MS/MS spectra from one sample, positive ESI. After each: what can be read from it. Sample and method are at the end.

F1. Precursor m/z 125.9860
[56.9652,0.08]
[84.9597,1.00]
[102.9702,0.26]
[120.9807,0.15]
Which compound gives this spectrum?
Reads as calcium adduct ion (CaC3H4NO2+). Confidence 0.65. Eluted at 4.9 min.

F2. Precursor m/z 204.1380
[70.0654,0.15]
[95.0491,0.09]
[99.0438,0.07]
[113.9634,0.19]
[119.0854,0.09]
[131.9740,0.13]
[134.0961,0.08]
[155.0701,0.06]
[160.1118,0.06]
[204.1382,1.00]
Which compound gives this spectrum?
Ion formula probably C13H18NO+. Eluted at 4.6 min.

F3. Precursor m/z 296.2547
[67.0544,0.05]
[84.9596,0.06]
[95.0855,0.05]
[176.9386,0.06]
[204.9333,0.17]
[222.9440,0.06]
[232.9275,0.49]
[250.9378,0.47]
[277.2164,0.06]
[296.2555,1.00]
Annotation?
Reads as inorganic or metal-containing ion. Confidence 0.80. Eluted at 5.0 min.

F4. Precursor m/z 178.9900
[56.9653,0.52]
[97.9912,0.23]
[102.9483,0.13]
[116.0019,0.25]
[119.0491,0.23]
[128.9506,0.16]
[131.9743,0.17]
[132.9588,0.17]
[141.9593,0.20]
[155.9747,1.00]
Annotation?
Reads as inorganic or metal-containing ion. Confidence 0.80. Eluted at 4.7 min.

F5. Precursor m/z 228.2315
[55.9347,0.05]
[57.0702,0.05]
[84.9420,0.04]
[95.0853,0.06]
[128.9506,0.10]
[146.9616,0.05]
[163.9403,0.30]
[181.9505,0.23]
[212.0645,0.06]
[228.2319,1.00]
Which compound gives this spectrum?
Reads as inorganic or metal-containing ion. Confidence 0.80. Eluted at 4.5 min.

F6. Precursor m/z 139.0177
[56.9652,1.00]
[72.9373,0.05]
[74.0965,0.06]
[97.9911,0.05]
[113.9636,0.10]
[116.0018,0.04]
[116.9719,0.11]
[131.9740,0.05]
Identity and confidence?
Reads as inorganic or metal-containing ion. Confidence 0.80. Eluted at 4.9 min.

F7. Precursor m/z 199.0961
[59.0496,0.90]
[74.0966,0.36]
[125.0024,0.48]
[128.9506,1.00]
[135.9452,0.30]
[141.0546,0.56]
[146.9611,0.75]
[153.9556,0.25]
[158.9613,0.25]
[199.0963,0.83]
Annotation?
Ion formula C10H15O4+; adduct and structure open. This scan alone may not settle the call. Some main peaks are unassigned, so the spectrum may be mixed. Eluted at 4.7 min.

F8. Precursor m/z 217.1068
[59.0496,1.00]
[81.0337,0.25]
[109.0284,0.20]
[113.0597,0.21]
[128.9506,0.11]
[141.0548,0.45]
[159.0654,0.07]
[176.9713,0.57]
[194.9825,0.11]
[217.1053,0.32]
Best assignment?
Ion formula probably C10H17O5+. Confidence 0.64. Eluted at 5.1 min.
Assigned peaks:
- 59.0496 = C3H7O+
- 81.0337 = C5H5O+
- 109.0284 = C6H5O2+
- 113.0597 = C6H9O2+
- 141.0548 = C7H9O3+ loss of C3H8O2
- 159.0654 = C7H11O4+ loss of C3H6O
- 217.1053 = C10H17O5+ precursor
Possible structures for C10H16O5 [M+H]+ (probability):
- COC1OC2(CC2O)C2OC(C)(C)OC12, p=0.25
- COC1C(C2CO2)OC2OC(C)(C)OC21, p=0.06
- none of these, p=0.69

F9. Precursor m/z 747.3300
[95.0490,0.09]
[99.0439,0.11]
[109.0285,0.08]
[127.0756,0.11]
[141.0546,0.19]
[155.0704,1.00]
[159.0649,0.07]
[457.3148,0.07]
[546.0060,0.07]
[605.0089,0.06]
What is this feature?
Fragments with one fitting formula: 155.0704 C8H11O3+, 141.0546 C7H9O3+, 127.0756 C7H11O2+, 109.0285 C6H5O2+, 99.0439 C5H7O2+, 95.0490 C6H7O+. No confident formula. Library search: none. Eluted at 4.8 min.

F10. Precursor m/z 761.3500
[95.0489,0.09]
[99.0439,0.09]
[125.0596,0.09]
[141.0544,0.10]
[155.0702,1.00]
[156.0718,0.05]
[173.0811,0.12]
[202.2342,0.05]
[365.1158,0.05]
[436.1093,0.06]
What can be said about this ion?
Fragments with one fitting formula: 155.0702 C8H11O3+, 141.0544 C7H9O3+, 125.0596 C7H9O2+, 99.0439 C5H7O2+, 95.0489 C6H7O+. No confident formula. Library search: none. Eluted at 4.9 min.

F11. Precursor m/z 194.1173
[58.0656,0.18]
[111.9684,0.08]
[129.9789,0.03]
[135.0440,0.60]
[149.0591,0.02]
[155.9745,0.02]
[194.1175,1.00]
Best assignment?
[M]+ of C11H16NO2; best candidate, uncertain: (4-carboxyphenyl)methyl-trimethylazanium, C[N+](C)(C)Cc1ccc(C(=O)O)cc1. Confidence 0.57. Eluted at 4.7 min.
Assigned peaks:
- 58.0656 = C3H8N+
- 135.0440 = C8H7O2+ loss of C3H9N
- 194.1175 = C11H16NO2+ precursor
Possible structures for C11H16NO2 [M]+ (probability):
- (4-carboxyphenyl)methyl-trimethylazanium, C[N+](C)(C)Cc1ccc(C(=O)O)cc1, p=0.57
- (3-carboxyphenyl)methyl-trimethylazanium, C[N+](C)(C)Cc1cccc(C(=O)O)c1, p=0.06
- none of these, p=0.37

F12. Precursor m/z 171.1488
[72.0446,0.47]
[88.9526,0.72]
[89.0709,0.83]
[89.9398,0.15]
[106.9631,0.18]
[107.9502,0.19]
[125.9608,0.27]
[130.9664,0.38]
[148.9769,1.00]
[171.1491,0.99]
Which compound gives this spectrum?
Ion formula C9H19N2O+; adduct and structure open. Some main peaks are unassigned, so the spectrum may be mixed. Eluted at 5.0 min.

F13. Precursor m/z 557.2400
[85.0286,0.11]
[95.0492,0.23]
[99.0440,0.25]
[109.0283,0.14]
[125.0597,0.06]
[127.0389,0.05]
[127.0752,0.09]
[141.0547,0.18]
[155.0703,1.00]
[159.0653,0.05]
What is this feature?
Fragments with one fitting formula: 155.0703 C8H11O3+, 141.0547 C7H9O3+, 127.0752 C7H11O2+, 125.0597 C7H9O2+, 109.0283 C6H5O2+, 99.0440 C5H7O2+, 95.0492 C6H7O+, 85.0286 C4H5O2+. Candidate ion formulas, none certain: C27H41O10S+, score 0.38. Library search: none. Eluted at 5.1 min.

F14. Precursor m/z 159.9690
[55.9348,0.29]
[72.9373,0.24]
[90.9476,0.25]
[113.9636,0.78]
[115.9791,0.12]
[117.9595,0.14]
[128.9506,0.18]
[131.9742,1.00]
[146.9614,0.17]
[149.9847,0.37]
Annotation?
Reads as inorganic or metal-containing ion. Confidence 0.80. Eluted at 4.8 min.

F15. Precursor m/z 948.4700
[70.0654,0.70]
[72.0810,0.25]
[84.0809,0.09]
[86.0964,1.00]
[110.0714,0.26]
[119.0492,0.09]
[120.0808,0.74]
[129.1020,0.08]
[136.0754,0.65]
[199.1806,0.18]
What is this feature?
Fragments with one fitting formula: 136.0754 C8H10NO+, 129.1020 C6H13N2O+, 120.0808 C8H10N+, 110.0714 C5H8N3+, 86.0964 C5H12N+, 84.0809 C5H10N+, 72.0810 C4H10N+, 70.0654 C4H8N+. Commonly read as 136.0754 (tyrosine immonium), 120.0808 (phenylalanine immonium), 110.0714 (histidine immonium), though other structures fit. No confident formula. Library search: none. Eluted at 4.6 min.

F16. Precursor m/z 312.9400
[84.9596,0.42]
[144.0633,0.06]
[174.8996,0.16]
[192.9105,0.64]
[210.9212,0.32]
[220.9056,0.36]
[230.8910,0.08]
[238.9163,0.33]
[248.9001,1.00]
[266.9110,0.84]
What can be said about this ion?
Reads as inorganic or metal-containing ion. Confidence 0.80. Eluted at 5.0 min.

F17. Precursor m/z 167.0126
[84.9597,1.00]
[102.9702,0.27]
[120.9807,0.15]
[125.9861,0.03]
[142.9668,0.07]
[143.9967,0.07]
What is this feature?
Reads as inorganic or metal-containing ion. Confidence 0.80. Eluted at 4.7 min.

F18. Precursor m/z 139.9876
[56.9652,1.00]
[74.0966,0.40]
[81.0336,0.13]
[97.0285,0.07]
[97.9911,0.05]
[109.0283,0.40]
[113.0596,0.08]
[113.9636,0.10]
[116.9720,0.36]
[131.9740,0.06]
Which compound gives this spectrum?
Reads as inorganic or metal-containing ion. This scan alone may not settle the call. Confidence 0.78. Eluted at 4.9 min.

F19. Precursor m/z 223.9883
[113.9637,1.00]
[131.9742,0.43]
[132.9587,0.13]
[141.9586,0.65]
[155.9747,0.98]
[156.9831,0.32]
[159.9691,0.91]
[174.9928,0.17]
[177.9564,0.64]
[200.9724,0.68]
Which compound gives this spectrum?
Reads as inorganic or metal-containing ion. Confidence 0.80. Eluted at 5.1 min.

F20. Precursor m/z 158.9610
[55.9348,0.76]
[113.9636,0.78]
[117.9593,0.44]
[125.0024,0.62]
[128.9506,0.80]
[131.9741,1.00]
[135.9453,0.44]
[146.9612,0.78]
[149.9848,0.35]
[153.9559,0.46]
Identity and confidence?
Reads as inorganic or metal-containing ion. Confidence 0.80. Eluted at 4.8 min.

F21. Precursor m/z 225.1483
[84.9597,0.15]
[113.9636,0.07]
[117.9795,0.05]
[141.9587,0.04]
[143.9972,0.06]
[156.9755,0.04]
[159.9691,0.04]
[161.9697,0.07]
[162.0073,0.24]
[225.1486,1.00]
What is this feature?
Ion formula C13H21O3+; adduct and structure open. This scan alone may not settle the call. Eluted at 4.7 min.

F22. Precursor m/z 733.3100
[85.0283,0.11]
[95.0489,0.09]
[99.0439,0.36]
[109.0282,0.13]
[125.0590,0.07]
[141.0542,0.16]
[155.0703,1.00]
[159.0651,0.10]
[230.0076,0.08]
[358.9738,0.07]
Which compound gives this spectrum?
Fragments with one fitting formula: 159.0651 C7H11O4+, 155.0703 C8H11O3+, 141.0542 C7H9O3+, 109.0282 C6H5O2+, 99.0439 C5H7O2+, 95.0489 C6H7O+, 85.0283 C4H5O2+. No confident formula. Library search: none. Eluted at 5.0 min.

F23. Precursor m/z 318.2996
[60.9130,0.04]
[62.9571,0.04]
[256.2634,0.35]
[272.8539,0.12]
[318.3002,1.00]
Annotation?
Ion C18H40NO3+, likely [M+H]+ of C18H39NO3; structure open. Confidence 0.78. Eluted at 5.0 min.
Assigned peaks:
- 256.2634 = C16H34NO+ loss of C2H6O2
- 318.3002 = C18H40NO3+ precursor

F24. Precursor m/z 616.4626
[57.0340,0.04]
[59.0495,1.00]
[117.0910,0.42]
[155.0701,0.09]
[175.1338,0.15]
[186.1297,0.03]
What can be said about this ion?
[M+NH4]+ of C30H62O11, probably PPG (10), CC(O)COC(C)COC(C)COC(C)COC(C)COC(C)COC(C)COC(C)COC(C)COC(C)CO. Likely class: Organooxygen compounds. Confidence 0.81. Eluted at 5.2 min.
Assigned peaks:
- 57.0340 = C3H5O+
- 59.0495 = C3H7O+
- 117.0910 = C6H13O2+
- 155.0701 = C8H11O3+
- 175.1338 = C9H19O3+
Possible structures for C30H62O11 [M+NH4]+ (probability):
- PPG (10), CC(O)COC(C)COC(C)COC(C)COC(C)COC(C)COC(C)COC(C)COC(C)COC(C)CO, p=0.81
- CC(O)COC(C)COC(C)COC(C)COC(C)COCC(C)OCC(C)OCC(C)OCC(C)OCC(C)O, p=0.06
- none of these, p=0.13

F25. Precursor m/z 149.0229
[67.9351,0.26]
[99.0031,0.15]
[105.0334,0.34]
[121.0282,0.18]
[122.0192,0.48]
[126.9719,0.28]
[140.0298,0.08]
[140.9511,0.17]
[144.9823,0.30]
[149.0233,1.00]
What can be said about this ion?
Ion formula probably C8H5O3+. This scan alone may not settle the call. Eluted at 4.9 min.

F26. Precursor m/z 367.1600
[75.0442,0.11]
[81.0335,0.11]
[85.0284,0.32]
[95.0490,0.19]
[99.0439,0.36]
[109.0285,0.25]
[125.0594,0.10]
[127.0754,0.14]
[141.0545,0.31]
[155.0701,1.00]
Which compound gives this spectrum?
Ion formula probably C15H27O10+. Confidence 0.88. Eluted at 4.9 min.
Assigned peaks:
- 75.0442 = C3H7O2+
- 81.0335 = C5H5O+
- 85.0284 = C4H5O2+
- 95.0490 = C6H7O+
- 99.0439 = C5H7O2+
- 109.0285 = C6H5O2+
- 125.0594 = C7H9O2+
- 127.0754 = C7H11O2+
- 141.0545 = C7H9O3+
- 155.0701 = C8H11O3+

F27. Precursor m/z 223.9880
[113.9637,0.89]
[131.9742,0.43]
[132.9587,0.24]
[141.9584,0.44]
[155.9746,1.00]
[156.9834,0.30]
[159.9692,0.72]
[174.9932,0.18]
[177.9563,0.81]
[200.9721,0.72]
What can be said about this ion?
Reads as inorganic or metal-containing ion. Confidence 0.80. Eluted at 4.6 min.

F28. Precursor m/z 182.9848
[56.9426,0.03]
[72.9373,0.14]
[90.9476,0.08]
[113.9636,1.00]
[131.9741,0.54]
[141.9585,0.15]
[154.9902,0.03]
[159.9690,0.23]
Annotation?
Reads as inorganic or metal-containing ion. Confidence 0.80. Eluted at 4.9 min.

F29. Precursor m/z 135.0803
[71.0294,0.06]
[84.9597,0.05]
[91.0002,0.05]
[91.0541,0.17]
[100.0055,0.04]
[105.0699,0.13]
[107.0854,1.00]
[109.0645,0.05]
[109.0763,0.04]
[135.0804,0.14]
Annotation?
Ion C9H11O+, likely [M+H]+ of C9H10O; structure open. Likely class: Benzene and substituted derivatives. Confidence 0.86. Eluted at 4.6 min.
Assigned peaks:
- 91.0541 = C7H7+ loss of C2H4O
- 105.0699 = C8H9+ loss of CH2O
- 107.0854 = C8H11+ loss of CO
- 109.0645 = C7H9O+ loss of C2H2
- 135.0804 = C9H11O+ precursor
Possible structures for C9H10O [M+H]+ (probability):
- 3,4-Dimethylbenzaldehyde, Cc1ccc(C=O)cc1C, p=0.15
- 2,4-Dimethylbenzaldehyde, Cc1ccc(C=O)c(C)c1, p=0.07
- 3,5-Dimethylbenzaldehyde, Cc1cc(C)cc(C=O)c1, p=0.04
- none of these, p=0.74

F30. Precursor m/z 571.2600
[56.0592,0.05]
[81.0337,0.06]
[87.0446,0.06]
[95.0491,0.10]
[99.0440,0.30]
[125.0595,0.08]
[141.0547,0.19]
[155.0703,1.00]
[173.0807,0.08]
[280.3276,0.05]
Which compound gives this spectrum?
Ion formula probably C24H43O15+. Confidence 0.82. Eluted at 4.7 min.
Assigned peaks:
- 81.0337 = C5H5O+
- 87.0446 = C4H7O2+
- 95.0491 = C6H7O+
- 99.0440 = C5H7O2+
- 125.0595 = C7H9O2+
- 141.0547 = C7H9O3+
- 155.0703 = C8H11O3+
- 173.0807 = C8H13O4+

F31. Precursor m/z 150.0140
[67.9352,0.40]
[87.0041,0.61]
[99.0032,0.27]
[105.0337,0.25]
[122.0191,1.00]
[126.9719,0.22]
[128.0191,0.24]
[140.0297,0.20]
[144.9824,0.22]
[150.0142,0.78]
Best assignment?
Reads as magnesium adduct ion (MgC4H7O3Na+). Confidence 0.51. Eluted at 4.6 min.

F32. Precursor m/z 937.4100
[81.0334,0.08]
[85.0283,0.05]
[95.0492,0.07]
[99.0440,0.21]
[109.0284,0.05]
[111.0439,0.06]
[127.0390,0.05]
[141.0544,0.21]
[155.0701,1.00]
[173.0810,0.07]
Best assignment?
Fragments with one fitting formula: 173.0810 C8H13O4+, 155.0701 C8H11O3+, 141.0544 C7H9O3+, 111.0439 C6H7O2+, 109.0284 C6H5O2+, 99.0440 C5H7O2+, 95.0492 C6H7O+, 81.0334 C5H5O+. No confident formula. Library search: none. Eluted at 4.9 min.

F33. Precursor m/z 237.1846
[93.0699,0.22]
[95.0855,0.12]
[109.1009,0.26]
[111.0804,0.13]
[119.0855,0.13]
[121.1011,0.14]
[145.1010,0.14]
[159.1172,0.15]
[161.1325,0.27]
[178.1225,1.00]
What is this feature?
Ion formula C15H25O2+; adduct and structure open. Confidence 1.00. Eluted at 4.7 min.
Assigned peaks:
- 93.0699 = C7H9+
- 95.0855 = C7H11+
- 109.1009 = C8H13+
- 111.0804 = C7H11O+
- 119.0855 = C9H11+
- 121.1011 = C9H13+
- 159.1172 = C12H15+ loss of C3H10O2
- 161.1325 = C12H17+ loss of C3H8O2

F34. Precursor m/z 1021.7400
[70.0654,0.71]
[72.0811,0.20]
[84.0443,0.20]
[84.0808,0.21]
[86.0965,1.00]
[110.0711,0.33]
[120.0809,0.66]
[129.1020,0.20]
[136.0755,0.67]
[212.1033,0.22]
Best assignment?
Fragments with one fitting formula: 136.0755 C8H10NO+, 129.1020 C6H13N2O+, 120.0809 C8H10N+, 110.0711 C5H8N3+, 86.0965 C5H12N+, 84.0808 C5H10N+, 84.0443 C4H6NO+, 72.0811 C4H10N+, 70.0654 C4H8N+. Commonly read as 136.0755 (tyrosine immonium), 120.0809 (phenylalanine immonium), 110.0711 (histidine immonium), though other structures fit. No confident formula. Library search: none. Eluted at 4.7 min.

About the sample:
Species: Homo sapiens
Mass spectrometer: Q Exactive
Study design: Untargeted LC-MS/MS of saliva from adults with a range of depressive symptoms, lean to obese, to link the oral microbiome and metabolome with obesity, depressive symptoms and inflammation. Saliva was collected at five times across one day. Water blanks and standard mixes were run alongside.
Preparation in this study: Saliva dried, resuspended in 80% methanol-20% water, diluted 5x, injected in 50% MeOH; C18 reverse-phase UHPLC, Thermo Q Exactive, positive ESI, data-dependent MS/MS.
This injection: time: 12:00 h; material: saliva; extract: 80% methanol
Title: SEED - Saliva Dataset
Keywords: saliva, human, SEED
